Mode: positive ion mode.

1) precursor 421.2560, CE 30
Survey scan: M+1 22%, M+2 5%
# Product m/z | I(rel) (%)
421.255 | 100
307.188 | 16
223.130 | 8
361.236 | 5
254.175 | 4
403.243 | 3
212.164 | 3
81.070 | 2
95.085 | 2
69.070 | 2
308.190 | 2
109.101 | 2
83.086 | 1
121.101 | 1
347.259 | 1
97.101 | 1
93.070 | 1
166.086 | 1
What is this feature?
Ion C22H38NaO6+, likely [M+Na]+ of C22H38O6; structure open. Class: Prenol lipids. This scan alone may not settle the call. RT 4.4 min.
Peak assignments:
  69.070: C5H9+
  81.070: C6H9+
  83.086: C6H11+
  93.070: C7H9+
  95.085: C7H11+
  97.101: C7H13+
  109.101: C8H13+
  121.101: C9H13+
  223.130: C11H20NaO3+
  307.188: C16H28NaO4+
  347.259: C22H35O3+
  361.236: C20H34NaO4+
  421.255: precursor

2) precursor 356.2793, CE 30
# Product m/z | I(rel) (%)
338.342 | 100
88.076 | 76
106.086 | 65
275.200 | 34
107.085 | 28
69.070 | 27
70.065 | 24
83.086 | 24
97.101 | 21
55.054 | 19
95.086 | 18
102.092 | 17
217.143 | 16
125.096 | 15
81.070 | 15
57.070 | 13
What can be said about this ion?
Best ion formula, uncertain: C20H38NO4+. The spectrum may be mixed. RT 4.4 min.
Peak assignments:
  55.054: C4H7+
  57.070: C4H9+
  69.070: C5H9+
  81.070: C6H9+
  83.086: C6H11+
  95.086: C7H11+
  97.101: C7H13+
  107.085: C8H11+
  125.096: C8H13O+
  217.143: C11H21O4+
  275.200: C18H27O2+

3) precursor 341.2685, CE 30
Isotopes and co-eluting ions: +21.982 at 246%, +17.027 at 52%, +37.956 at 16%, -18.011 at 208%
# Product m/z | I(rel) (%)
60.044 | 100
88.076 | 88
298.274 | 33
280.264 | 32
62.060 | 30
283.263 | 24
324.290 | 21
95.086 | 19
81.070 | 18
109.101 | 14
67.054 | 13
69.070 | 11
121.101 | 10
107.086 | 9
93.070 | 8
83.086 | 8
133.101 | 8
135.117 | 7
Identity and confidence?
Ion C20H37O4+, likely [M+H]+ of C20H36O4; structure open. Much of the strong signal is not assigned to this ion. RT 4.4 min.

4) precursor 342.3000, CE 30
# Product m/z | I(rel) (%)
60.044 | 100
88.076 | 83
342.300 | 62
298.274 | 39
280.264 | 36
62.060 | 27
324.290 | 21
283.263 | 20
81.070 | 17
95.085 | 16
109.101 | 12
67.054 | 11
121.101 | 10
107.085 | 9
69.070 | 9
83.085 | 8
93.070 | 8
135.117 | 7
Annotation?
Best ion formula, uncertain: C20H40NO3+. The spectrum may be mixed. RT 4.4 min.
Peak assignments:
  60.044: C2H6NO+
  62.060: C2H8NO+
  67.054: C5H7+
  69.070: C5H9+
  81.070: C6H9+
  83.085: C6H11+
  88.076: C4H10NO+
  93.070: C7H9+
  95.085: C7H11+
  107.085: C8H11+
  109.101: C8H13+
  121.101: C9H13+
  135.117: C10H15+
  280.264: C18H34NO+
  283.263: C18H35O2+
  298.274: C18H36NO2+
  324.290: C20H38NO2+
  342.300: precursor

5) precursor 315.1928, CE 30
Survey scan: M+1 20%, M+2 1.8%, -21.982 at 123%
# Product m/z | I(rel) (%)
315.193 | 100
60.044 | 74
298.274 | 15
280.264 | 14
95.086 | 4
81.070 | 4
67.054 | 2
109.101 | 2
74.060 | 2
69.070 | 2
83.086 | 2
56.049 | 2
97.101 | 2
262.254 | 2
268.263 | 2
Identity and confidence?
Best ion formula, uncertain: C18H28NaO3+. This ion alone may not settle the call. Much of the strong signal is not assigned to this ion. RT 4.4 min.

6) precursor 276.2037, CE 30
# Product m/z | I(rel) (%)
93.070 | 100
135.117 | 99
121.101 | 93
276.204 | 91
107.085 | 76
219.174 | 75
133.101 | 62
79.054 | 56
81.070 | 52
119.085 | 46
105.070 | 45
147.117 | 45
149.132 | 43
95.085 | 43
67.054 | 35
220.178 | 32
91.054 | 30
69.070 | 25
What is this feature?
Fragments with one fitting formula: 149.132 C11H17+, 135.117 C10H15+, 121.101 C9H13+, 107.085 C8H11+, 95.085 C7H11+, 93.070 C7H9+, 81.070 C6H9+, 79.054 C6H7+, 69.070 C5H9+, 67.054 C5H7+. RT 4.4 min.

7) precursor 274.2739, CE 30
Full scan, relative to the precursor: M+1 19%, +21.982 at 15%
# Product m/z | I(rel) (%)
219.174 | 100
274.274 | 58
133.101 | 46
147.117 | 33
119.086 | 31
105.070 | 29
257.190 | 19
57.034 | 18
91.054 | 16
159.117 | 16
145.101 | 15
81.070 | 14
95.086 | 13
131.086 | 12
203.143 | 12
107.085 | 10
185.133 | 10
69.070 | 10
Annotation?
Ion formula C16H36NO2+; adduct and structure open. RT 4.4 min.

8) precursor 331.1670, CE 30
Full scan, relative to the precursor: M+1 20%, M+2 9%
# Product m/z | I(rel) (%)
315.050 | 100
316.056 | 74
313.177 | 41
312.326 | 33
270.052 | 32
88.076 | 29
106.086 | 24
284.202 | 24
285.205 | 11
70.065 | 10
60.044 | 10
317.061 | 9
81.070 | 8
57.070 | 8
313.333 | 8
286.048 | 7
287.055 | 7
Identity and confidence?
Fragments with one fitting formula: 106.086 C4H12NO2+, 88.076 C4H10NO+, 81.070 C6H9+, 70.065 C4H8N+, 60.044 C2H6NO+, 57.070 C4H9+. RT 4.4 min.

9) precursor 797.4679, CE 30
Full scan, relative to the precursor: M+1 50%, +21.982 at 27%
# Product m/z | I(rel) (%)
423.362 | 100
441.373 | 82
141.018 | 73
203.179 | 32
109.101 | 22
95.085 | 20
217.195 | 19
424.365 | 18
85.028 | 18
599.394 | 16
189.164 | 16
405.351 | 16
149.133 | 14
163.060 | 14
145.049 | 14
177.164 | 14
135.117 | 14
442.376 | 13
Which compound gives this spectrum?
Tentatively Soyasaponin III, CC1(C)CC(O)C2(C)CCC3(C)C(=CCC4C5(C)CCC(OC6OC(C(=O)O)C(O)C(O)C6OC6OC(CO)C(O)C(O)C6O)C(C)(CO)C5CCC43C)C2C1 or a related isomer (C42H68O14, [M+H]+). RT 4.4 min.
Possible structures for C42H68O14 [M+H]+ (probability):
  Soyasaponin III, CC1(C)CC(O)C2(C)CCC3(C)C(=CCC4C5(C)CCC(OC6OC(C(=O)O)C(O)C(O)C6OC6OC(CO)C(O)C(O)C6O)C(C)(CO)C5CCC43C)C2C1 29%
  something else 71%
Peak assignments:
  85.028: C4H5O2+
  95.085: C7H11+
  109.101: C8H13+
  135.117: C10H15+
  141.018: C6H5O4+
  145.049: C6H9O4+
  149.133: C11H17+
  163.060: C6H11O5+
  177.164: C13H21+
  189.164: C14H21+
  203.179: C15H23+
  217.195: C16H25+
  405.351: C30H45+
  423.362: C30H47O+
  441.373: C30H49O2+
  599.394: C36H55O7+

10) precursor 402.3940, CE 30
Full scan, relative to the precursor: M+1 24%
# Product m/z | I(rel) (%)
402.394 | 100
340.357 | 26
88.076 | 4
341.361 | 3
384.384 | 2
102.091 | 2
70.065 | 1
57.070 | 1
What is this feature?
Tentatively 2-[2-(2-hydroxyethoxy)ethyl-octadecylamino]ethanol, CCCCCCCCCCCCCCCCCCN(CCO)CCOCCO or a related isomer (C24H51NO3, [M+H]+). Class: Organonitrogen compounds. RT 4.4 min.
Possible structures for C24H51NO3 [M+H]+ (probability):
  2-[2-(2-hydroxyethoxy)ethyl-octadecylamino]ethanol, CCCCCCCCCCCCCCCCCCN(CCO)CCOCCO 69%
  something else 31%
Peak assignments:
  88.076: C4H10NO+
  102.091: C5H12NO+
  340.357: C22H46NO+
  384.384: C24H50NO2+
  402.394: precursor

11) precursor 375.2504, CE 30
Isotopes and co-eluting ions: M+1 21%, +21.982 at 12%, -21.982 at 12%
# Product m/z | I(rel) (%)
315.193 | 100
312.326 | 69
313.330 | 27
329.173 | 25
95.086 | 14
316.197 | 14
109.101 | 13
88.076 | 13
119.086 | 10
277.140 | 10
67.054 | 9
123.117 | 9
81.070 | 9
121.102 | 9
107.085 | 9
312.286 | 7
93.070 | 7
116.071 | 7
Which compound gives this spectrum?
Fragments with one fitting formula: 123.117 C9H15+, 119.086 C9H11+, 116.071 C5H10NO2+, 109.101 C8H13+, 107.085 C8H11+, 95.086 C7H11+, 93.070 C7H9+, 88.076 C4H10NO+, 81.070 C6H9+, 67.054 C5H7+. RT 4.5 min.

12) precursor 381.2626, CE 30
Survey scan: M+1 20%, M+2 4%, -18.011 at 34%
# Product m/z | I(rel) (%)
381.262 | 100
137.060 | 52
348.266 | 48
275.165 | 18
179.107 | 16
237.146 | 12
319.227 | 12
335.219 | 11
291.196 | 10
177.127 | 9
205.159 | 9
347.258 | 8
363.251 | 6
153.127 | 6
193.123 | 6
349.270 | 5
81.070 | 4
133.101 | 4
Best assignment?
Best ion formula, uncertain: C22H37O5+. This ion alone may not settle the call. RT 4.5 min.
Peak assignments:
  81.070: C6H9+
  133.101: C10H13+
  137.060: C8H9O2+
  153.127: C10H17O+
  177.127: C12H17O+
  179.107: C11H15O2+
  193.123: C12H17O2+
  205.159: C14H21O+
  291.196: C18H27O3+
  319.227: C20H31O3+
  381.262: precursor

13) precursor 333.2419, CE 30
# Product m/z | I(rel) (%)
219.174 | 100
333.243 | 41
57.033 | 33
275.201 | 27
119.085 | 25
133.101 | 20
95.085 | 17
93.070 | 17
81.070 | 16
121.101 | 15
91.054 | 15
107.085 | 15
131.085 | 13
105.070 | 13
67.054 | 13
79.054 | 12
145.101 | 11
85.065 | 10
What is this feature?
Ion C21H33O3+, likely [M+H]+ of C21H32O3; structure open. The spectrum may be mixed. RT 4.5 min.
Peak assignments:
  57.033: C3H5O+
  67.054: C5H7+
  79.054: C6H7+
  81.070: C6H9+
  85.065: C5H9O+
  91.054: C7H7+
  93.070: C7H9+
  95.085: C7H11+
  105.070: C8H9+
  107.085: C8H11+
  119.085: C9H11+
  121.101: C9H13+
  131.085: C10H11+
  133.101: C10H13+
  145.101: C11H13+
  219.174: C15H23O+
  275.201: C18H27O2+
  333.243: precursor

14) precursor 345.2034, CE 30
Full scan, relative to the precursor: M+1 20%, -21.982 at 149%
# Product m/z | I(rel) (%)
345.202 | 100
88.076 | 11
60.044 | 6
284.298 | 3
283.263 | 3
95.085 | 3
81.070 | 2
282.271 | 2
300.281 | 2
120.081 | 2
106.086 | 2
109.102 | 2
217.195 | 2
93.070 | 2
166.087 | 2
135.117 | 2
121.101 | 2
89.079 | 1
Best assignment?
Fragments with one fitting formula: 135.117 C10H15+, 121.101 C9H13+, 120.081 C8H10N+, 109.102 C8H13+, 106.086 C4H12NO2+, 95.085 C7H11+, 93.070 C7H9+, 88.076 C4H10NO+, 81.070 C6H9+, 60.044 C2H6NO+. Often a marker: 120.081 (phenylalanine immonium); isomers are possible. RT 4.5 min.

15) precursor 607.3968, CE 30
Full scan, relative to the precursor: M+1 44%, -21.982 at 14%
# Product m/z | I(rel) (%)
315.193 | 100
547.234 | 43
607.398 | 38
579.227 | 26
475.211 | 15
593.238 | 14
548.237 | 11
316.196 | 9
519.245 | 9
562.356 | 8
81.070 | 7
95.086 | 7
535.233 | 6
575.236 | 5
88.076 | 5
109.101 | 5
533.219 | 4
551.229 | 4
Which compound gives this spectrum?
Fragments with one fitting formula: 95.086 C7H11+, 81.070 C6H9+. RT 4.5 min.

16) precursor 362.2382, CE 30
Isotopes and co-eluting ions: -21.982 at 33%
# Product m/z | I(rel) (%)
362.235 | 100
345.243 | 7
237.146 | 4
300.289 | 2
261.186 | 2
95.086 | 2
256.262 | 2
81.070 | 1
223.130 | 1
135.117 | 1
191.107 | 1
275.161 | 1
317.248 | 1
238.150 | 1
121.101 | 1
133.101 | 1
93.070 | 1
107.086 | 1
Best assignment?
Ion formula C20H34NaO4+; adduct and structure open. The selected precursor is its M+1 isotope peak. RT 4.5 min.

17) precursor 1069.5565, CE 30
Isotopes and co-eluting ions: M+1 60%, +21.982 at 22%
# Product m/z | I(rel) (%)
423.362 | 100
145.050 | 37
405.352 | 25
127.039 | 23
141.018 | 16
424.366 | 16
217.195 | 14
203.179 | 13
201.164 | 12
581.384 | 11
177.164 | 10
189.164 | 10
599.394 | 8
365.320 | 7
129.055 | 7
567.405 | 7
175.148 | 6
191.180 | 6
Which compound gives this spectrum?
Tentatively Soyasaponin bg, CC1=C(O)C(=O)CC(OC2CC(C)(C)CC3C4=CCC5C6(C)CCC(OC7OC(C(=O)O)C(O)C(O)C7OC7OC(CO)C(O)C(O)C7OC7OC(C)C(O)C(O)C7O)C(C)(CO)C6CCC5(C)C4(C)CCC23C)O1 or a related isomer (C54H84O21, [M+H]+). RT 4.5 min.
Possible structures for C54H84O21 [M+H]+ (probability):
  Soyasaponin bg, CC1=C(O)C(=O)CC(OC2CC(C)(C)CC3C4=CCC5C6(C)CCC(OC7OC(C(=O)O)C(O)C(O)C7OC7OC(CO)C(O)C(O)C7OC7OC(C)C(O)C(O)C7O)C(C)(CO)C6CCC5(C)C4(C)CCC23C)O1 69%
  something else 31%
Peak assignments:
  127.039: C6H7O3+
  129.055: C6H9O3+
  141.018: C6H5O4+
  145.050: C6H9O4+
  175.148: C13H19+
  177.164: C13H21+
  189.164: C14H21+
  191.180: C14H23+
  201.164: C15H21+
  203.179: C15H23+
  217.195: C16H25+
  365.320: C27H41+
  405.352: C30H45+
  423.362: C30H47O+
  599.394: C36H55O7+

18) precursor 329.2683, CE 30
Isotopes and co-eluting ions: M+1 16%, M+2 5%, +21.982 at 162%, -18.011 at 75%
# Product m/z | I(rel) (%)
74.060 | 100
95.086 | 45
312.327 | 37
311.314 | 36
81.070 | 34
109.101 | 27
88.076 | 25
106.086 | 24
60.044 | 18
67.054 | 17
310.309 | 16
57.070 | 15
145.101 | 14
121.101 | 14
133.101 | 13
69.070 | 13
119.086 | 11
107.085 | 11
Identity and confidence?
Ion formula C19H37O4+; adduct and structure open. This ion alone may not settle the call. RT 4.5 min.

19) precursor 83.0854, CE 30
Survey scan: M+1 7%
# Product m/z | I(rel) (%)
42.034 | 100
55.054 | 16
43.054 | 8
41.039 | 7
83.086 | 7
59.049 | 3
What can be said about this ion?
Ion formula C6H11+; adduct and structure open. Possibly formed in the source. Much of the strong signal is not assigned to this ion. RT 4.5 min.

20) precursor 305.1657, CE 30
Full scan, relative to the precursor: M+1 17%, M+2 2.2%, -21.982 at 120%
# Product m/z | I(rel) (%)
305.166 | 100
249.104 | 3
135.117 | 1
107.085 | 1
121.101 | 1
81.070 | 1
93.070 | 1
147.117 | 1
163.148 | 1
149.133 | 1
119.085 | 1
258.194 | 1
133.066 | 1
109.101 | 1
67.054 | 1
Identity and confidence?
Losses from the precursor: C4H8 to 249.104. Fragments with one fitting formula: 163.148 C12H19+, 149.133 C11H17+, 147.117 C11H15+, 135.117 C10H15+, 121.101 C9H13+, 119.085 C9H11+, 109.101 C8H13+, 107.085 C8H11+, 93.070 C7H9+, 81.070 C6H9+, 67.054 C5H7+. RT 4.5 min.

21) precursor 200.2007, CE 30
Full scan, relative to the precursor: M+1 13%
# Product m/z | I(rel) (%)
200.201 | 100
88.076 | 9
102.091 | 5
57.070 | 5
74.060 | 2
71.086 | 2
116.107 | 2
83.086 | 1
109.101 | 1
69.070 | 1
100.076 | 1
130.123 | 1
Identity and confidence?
[M+H]+ of C12H25NO; probably Dodecanamide, CCCCCCCCCCCC(N)=O or a near isomer. Class: Fatty Acyls. RT 4.5 min.
Possible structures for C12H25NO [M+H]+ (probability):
  Dodecanamide, CCCCCCCCCCCC(N)=O 76%
  something else 24%
Peak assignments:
  57.070: C4H9+
  69.070: C5H9+
  71.086: C5H11+
  74.060: C3H8NO+
  83.086: C6H11+
  88.076: C4H10NO+
  100.076: C5H10NO+
  102.091: C5H12NO+
  109.101: C8H13+
  116.107: C6H14NO+
  130.123: C7H16NO+
  200.201: precursor

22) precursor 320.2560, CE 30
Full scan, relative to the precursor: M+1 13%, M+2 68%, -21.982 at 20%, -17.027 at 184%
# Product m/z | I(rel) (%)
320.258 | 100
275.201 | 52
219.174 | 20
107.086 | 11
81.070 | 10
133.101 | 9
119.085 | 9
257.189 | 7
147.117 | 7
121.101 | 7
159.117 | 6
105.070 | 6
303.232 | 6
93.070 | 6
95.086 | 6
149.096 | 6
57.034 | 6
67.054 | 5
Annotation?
Fragments with one fitting formula: 119.085 C9H11+, 107.086 C8H11+, 105.070 C8H9+, 95.086 C7H11+, 93.070 C7H9+, 81.070 C6H9+, 67.054 C5H7+, 57.034 C3H5O+. RT 4.5 min.

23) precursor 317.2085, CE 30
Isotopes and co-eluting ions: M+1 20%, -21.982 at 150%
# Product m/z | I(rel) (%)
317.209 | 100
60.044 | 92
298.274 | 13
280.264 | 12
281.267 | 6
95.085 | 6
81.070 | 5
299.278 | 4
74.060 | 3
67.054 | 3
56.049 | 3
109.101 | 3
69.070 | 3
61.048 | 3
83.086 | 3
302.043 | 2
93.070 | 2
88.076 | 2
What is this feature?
Ion formula C18H30NaO3+; adduct and structure open. This ion alone may not settle the call. RT 4.5 min.

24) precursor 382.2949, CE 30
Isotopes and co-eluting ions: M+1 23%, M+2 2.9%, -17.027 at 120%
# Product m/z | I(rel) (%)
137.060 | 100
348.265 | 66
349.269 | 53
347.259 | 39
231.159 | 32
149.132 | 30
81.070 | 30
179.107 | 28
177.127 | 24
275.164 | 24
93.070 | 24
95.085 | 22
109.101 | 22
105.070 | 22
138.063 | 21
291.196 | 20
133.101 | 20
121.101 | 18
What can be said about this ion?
Ion C22H40NO4+, likely [M+NH4]+ of C22H36O4; structure open. RT 4.5 min.
Peak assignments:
  81.070: C6H9+
  93.070: C7H9+
  95.085: C7H11+
  105.070: C8H9+
  109.101: C8H13+
  121.101: C9H13+
  133.101: C10H13+
  137.060: C8H9O2+
  149.132: C11H17+
  177.127: C12H17O+
  179.107: C11H15O2+
  231.159: C12H23O4+
  347.259: C22H35O3+
  348.265: C22H36O3+•

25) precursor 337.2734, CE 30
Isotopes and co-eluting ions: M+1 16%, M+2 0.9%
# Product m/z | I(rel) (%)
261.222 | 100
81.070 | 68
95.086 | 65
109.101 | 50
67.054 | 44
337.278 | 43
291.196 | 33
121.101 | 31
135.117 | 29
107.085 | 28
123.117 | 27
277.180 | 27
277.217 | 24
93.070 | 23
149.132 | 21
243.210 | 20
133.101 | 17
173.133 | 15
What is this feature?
Tentatively the lipid FA 18:3 ester of propylene glycol (C21H36O3, [M+H]+). RT 4.5 min.
Peak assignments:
  67.054: C5H7+
  81.070: C6H9+
  93.070: C7H9+
  95.086: C7H11+
  107.085: C8H11+
  109.101: C8H13+
  121.101: C9H13+
  123.117: C9H15+
  133.101: C10H13+
  135.117: C10H15+
  149.132: C11H17+
  173.133: C13H17+
  243.210: C18H27+
  261.222: C18H29O+
  277.217: C18H29O2+
  337.278: precursor

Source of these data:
Source: Medicago sativa (alfalfa silage)
Instrument: Thermo Orbitrap Exploris 120
Sample: method: positive mode; material: alfalfa silage; treatment: Lactiplantibacillus plantarum BX62 inoculation; factor: BX62 inoculation; sample source: BX62 Silage; chromatography: Reversed phase; Phenomenex Kinetex HILIC (50 x 2.1 mm, 2.6 μm)
Project: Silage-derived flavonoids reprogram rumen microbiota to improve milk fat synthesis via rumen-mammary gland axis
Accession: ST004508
